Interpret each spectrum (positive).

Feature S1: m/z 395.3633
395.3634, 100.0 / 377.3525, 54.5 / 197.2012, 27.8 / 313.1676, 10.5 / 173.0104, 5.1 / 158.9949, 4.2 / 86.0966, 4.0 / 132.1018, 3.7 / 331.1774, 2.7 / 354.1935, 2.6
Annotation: Precursor loses H2O to 377.3525. Formula candidates: C24H47N2O2+ (45% of fragment height). Under C24H47N2O2+: peaks explained: 377.3525 C24H45N2O+, 197.2012 C12H25N2+, 132.1018 C6H14NO2+, 86.0966 C5H12N+. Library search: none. Retention 325 s. CE 30.

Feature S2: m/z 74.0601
74.0601, 100.0 [C3H8NO+ (precursor)] / 46.0652, 7.8 [C2H8N+ loss of CO] / 56.0495, 4.4 [C3H6N+ loss of H2O] / 57.0334, 2.0 [C3H5O+ loss of NH3] / 57.0701, 0.8
Annotation: Ion C3H8NO+, likely [M+H]+ of C3H7NO; structure open. The spectrum may be mixed. Retention 324 s. CE 30.
Structure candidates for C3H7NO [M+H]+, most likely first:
0.23 Aminoacetone, CC(=O)CN
0.09 Propanamide, CCC(N)=O
0.03 2-aminoprop-2-en-1-ol, C=C(N)CO
0.65 not listed

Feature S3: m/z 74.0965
74.0964, 100.0 [C4H12N+ (precursor)] / 46.0651, 5.6 [C2H8N+ loss of C2H4] / 56.0495, 2.6 / 57.0336, 1.1 / 57.0698, 0.8 [C4H9+ loss of NH3] / 43.0178, 0.6
Annotation: Ion formula C4H12N+; adduct and structure open. Class: Organonitrogen compounds. The spectrum may be mixed. Retention 327 s. CE 30.

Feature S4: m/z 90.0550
44.0495, 100.0 [C2H6N+ loss of CH2O2] / 90.0549, 59.3 [C3H8NO2+ (precursor)] / 71.0360, 4.6 / 78.9991, 4.1 / 46.0700, 4.1
Annotation: Ion C3H8NO2+, likely [M+H]+ of C3H7NO2; structure open. The spectrum may be mixed. Retention 323 s. CE 30.
Structure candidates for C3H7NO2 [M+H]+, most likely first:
0.17 beta-Alanine, NCCC(=O)O
0.03 Alanine, CC(N)C(=O)O
0.80 not listed

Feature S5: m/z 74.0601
74.0600, 100.0 [C3H8NO+ (precursor)] / 46.0651, 8.0 [C2H8N+ loss of CO] / 56.0494, 3.8 [C3H6N+ loss of H2O] / 57.0335, 1.2 [C3H5O+ loss of NH3] / 43.0179, 0.9 [C2H3O+ loss of CH5N]
Annotation: Ion C3H8NO+, likely [M+H]+ of C3H7NO; structure open. The spectrum may be mixed. Retention 329 s. CE 30.
Structure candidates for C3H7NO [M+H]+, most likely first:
0.05 Acetone oxime, CC(C)=NO
0.04 2-aminoprop-2-en-1-ol, C=C(N)CO
0.03 Oxazolidine, C1COCN1
0.88 not listed

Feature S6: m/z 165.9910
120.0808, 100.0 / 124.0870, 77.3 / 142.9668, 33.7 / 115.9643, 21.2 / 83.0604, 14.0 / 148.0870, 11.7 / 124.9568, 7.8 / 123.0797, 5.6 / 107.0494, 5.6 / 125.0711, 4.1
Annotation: No formula scored well. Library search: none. Retention 325 s. CE 30.

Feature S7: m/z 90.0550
44.0495, 100.0 [C2H6N+ loss of CH2O2] / 90.0550, 58.8 [C3H8NO2+ (precursor)] / 80.4980, 4.8 / 53.7756, 4.5
Annotation: Ion formula C3H8NO2+; adduct and structure open. This scan alone may not settle the call. The spectrum may be mixed. Retention 328 s. CE 30.
Structure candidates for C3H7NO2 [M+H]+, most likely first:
0.25 Alanine, CC(N)C(=O)O
0.75 not listed

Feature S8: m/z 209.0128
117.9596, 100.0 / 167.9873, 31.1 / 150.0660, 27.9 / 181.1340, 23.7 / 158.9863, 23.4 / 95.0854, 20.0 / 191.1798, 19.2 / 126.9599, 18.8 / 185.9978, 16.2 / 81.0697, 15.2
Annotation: No formula scored well. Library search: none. Retention 323 s. CE 30.

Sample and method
Source: Lacticaseibacillus casei
Mass spectrometer: Thermo Orbitrap Exploris 120
Sample metadata: genotype: wild type; treatment: hydrogen peroxide oxidative stress; dose: 1.5 mM; material: bacterial cells; method: positive ion mode, reversed phase; time: 2 hours; medium: MRS
Study: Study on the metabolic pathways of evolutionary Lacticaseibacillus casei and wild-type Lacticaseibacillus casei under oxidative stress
